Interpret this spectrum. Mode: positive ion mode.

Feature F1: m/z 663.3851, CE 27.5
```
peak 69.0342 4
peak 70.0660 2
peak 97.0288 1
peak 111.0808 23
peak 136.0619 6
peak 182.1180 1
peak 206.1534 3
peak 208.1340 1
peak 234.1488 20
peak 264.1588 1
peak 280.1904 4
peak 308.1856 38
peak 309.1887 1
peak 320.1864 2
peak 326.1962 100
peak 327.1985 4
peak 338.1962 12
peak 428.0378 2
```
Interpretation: Small ions: 136.0619 C5H6N5+, 111.0808 C7H11O+. Formula candidates: C35H55N2O10+ (score 0.32, explains 83%). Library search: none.

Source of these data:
Source given for the study: Stemona japonica
Instrument: Q Exactive
Title: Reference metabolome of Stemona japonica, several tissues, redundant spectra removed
